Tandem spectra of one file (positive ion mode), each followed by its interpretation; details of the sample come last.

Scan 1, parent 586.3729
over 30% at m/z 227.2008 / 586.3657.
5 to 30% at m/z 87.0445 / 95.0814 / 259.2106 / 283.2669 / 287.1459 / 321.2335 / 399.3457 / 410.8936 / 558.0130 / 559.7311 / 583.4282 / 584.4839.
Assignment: Fragments with one fitting formula: 87.0445 C4H7O2+. No formula scored well. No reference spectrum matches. Retention 504 s.

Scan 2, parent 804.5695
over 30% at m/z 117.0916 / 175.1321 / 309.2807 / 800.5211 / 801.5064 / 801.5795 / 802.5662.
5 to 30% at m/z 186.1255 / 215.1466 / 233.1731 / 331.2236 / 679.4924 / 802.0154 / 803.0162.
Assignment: Fragments with one fitting formula: 117.0916 C6H13O2+. No formula scored well. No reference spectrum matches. Retention 505 s.

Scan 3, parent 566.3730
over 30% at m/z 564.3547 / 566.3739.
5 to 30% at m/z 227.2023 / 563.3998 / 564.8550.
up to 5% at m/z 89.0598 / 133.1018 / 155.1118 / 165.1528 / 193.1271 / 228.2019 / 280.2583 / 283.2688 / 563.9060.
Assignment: Fragments with one fitting formula: 89.0598 C4H9O2+. No formula scored well. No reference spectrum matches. Retention 506 s.

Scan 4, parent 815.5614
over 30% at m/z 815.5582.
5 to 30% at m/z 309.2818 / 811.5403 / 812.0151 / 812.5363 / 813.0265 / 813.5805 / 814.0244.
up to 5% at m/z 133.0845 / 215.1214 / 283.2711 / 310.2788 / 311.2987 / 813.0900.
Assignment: Ion formula probably C42H82NNaO10P+. What was isolated is the M+1 isotope of that ion. Retention 507 s.

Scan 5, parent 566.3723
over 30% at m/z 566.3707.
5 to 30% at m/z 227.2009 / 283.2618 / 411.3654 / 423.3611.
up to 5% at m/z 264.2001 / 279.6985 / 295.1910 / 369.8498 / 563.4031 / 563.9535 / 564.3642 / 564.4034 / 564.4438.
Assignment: No formula scored well. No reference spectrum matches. Retention 509 s.

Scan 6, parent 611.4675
over 30% at m/z 423.3611 [C30H47O+] / 424.3696 [C30H48O+•].
5 to 30% at m/z 205.1959 [C15H25+] / 425.3715 / 608.4057 / 609.4612.
up to 5% at m/z 107.0747 / 149.1405 / 175.1134 / 189.1633 / 339.2639 / 405.3557 / 593.4398 / 608.8878.
Assignment: C39H63O5+; most likely C39H62O5 as [M+H]+. No structure assigned. Class: Prenol lipids. This scan alone may not settle the call. Estimated probability 0.81. Retention 512 s.

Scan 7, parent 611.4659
over 30% at m/z 423.3613 [C30H47O+] / 424.3689 [C30H48O+•].
5 to 30% at m/z 117.0665 / 147.1177 [C11H15+] / 173.1331 [C13H17+] / 189.1148 / 189.1662 / 219.1661 / 405.3441 / 425.3718 / 608.4141 / 608.8940 / 609.3978.
up to 5% at m/z 131.0854 [C10H11+].
Assignment: Ion formula probably C39H63O5+. Estimated probability 0.72. Retention 513 s.

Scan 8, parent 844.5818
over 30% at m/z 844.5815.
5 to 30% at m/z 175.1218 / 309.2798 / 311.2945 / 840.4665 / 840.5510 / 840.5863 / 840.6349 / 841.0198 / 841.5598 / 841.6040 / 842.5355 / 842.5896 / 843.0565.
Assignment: Ion formula probably C47H84NNaO8P+. This ion alone may not settle the call. Retention 514 s.

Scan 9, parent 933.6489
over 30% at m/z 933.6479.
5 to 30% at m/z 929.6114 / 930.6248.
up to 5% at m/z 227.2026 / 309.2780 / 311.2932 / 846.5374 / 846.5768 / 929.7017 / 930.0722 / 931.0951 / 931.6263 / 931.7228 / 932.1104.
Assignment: Ion formula probably C48H94NaO15+. This ion alone may not settle the call. Retention 515 s.

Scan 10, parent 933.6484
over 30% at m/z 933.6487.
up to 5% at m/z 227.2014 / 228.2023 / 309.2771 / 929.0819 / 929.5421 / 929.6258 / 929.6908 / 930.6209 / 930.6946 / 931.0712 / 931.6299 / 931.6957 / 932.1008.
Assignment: Ion formula probably C48H94NaO15+. This ion alone may not settle the call. Retention 516 s.

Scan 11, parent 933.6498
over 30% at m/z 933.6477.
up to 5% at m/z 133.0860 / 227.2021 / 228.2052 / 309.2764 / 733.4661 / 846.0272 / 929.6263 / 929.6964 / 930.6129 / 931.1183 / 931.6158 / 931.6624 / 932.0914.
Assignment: Ion formula probably C48H94NaO15+. This ion alone may not settle the call. Retention 517 s.

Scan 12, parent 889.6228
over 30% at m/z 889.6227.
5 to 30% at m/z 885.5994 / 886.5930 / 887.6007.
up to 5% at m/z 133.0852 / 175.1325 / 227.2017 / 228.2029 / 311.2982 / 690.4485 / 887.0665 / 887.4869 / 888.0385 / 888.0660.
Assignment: Ion formula probably C46H90NaO14+. This scan alone may not settle the call. Retention 517 s.

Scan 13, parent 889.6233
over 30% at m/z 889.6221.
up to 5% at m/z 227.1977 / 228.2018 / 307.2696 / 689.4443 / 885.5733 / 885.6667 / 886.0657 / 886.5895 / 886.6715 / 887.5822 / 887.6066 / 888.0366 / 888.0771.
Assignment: Ion formula probably C46H90NaO14+. This scan alone may not settle the call. Retention 518 s.

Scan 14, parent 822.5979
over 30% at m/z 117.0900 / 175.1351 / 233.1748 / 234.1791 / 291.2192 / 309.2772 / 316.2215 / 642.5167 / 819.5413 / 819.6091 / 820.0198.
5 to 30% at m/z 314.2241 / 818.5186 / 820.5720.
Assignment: Ion formula probably C47H85NO8P+. This scan alone may not settle the call. Retention 519 s.

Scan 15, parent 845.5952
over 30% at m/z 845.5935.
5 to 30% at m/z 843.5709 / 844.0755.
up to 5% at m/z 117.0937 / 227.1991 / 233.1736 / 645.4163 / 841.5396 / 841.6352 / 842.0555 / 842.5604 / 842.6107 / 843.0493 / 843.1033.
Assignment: Ion formula probably C44H86NaO13+. This scan alone may not settle the call. Retention 520 s.

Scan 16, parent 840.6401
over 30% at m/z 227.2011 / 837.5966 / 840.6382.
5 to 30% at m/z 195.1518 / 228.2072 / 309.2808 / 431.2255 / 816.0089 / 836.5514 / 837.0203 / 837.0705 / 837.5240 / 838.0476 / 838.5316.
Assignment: Ion formula probably C44H90NO13+. This scan alone may not settle the call. Retention 520 s.

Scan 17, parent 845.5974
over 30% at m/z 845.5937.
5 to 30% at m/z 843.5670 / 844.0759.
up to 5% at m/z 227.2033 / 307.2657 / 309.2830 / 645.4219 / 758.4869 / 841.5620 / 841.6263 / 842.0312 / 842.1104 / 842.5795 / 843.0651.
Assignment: Ion formula probably C44H86NaO13+. This scan alone may not settle the call. Retention 521 s.

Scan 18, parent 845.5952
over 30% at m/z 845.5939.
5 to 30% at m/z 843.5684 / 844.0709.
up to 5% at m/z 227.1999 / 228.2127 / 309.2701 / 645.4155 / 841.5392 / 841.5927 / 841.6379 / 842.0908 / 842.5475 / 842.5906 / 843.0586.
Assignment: Ion formula probably C44H86NaO13+. This scan alone may not settle the call. Retention 522 s.

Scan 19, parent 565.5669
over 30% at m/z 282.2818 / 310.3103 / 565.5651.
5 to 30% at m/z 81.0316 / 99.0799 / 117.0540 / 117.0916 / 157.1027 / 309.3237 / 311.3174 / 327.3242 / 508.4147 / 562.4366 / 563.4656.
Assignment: Ion formula C36H73N2O2+; adduct and structure open. This scan alone may not settle the call. Retention 522 s.

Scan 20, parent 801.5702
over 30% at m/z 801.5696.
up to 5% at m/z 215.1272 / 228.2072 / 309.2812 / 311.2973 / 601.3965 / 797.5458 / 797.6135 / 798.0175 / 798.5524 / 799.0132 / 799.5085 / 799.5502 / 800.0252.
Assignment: Ion formula probably C42H82NaO12+. This scan alone may not settle the call. Retention 523 s.

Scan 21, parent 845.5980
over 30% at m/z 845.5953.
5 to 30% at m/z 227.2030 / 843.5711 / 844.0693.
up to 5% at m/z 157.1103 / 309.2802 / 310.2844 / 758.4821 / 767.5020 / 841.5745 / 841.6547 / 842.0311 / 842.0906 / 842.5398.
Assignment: Ion formula probably C44H86NaO13+. This scan alone may not settle the call. Retention 523 s.

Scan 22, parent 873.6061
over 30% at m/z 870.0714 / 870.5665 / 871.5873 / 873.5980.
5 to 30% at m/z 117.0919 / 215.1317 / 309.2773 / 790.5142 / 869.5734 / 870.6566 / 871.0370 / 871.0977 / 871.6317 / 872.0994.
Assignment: Fragments with one fitting formula: 117.0919 C6H13O2+. No formula scored well. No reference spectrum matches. Retention 523 s.

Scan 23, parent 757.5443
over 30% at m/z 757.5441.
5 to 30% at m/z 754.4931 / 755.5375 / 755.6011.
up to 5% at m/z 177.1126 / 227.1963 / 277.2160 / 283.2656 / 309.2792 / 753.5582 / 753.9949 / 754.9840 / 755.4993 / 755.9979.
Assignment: Ion formula probably C40H78NaO11+. This ion alone may not settle the call. Retention 525 s.

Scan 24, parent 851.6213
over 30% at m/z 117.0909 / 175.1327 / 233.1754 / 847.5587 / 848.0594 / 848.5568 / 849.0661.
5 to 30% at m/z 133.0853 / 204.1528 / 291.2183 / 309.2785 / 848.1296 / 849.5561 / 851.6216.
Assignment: No formula scored well. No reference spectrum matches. Retention 526 s.

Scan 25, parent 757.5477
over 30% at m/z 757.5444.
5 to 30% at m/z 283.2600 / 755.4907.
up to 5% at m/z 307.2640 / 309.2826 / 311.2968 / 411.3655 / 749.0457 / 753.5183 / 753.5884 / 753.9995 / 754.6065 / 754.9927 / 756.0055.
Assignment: Ion formula probably C40H78NaO11+. This ion alone may not settle the call. Retention 528 s.

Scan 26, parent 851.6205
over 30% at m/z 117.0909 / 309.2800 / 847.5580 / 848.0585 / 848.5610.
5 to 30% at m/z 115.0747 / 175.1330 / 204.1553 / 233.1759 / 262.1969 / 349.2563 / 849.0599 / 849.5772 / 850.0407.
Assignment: No formula scored well. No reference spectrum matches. Retention 528 s.

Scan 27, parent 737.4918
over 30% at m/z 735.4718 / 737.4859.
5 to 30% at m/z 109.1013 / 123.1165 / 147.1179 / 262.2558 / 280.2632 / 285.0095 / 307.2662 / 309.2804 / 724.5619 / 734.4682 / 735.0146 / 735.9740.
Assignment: Fragments with one fitting formula: 123.1165 C9H15+, 109.1013 C8H13+. No formula scored well. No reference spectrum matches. Retention 530 s.

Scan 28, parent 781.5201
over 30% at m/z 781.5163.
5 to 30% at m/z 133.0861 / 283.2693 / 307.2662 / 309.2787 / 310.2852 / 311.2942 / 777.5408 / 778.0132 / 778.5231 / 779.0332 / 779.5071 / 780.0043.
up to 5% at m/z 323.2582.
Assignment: No formula scored well. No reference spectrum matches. Retention 531 s.

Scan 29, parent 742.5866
over 30% at m/z 262.2527 [C18H32N+] / 562.5189 [C36H68NO3+] / 724.5704 [C42H78NO8+ (loss of H2O)].
5 to 30% at m/z 250.2515 / 263.2535 / 307.2633 [C20H35O2+] / 309.2805 [C20H37O2+] / 355.0609 / 504.1038 / 544.5048 / 563.5237 / 739.4678 / 739.5066 / 740.4820.
Assignment: C42H80NO9+; most likely C42H79NO9 as [M+H]+. No structure assigned. Estimated probability 0.91. Retention 531 s.
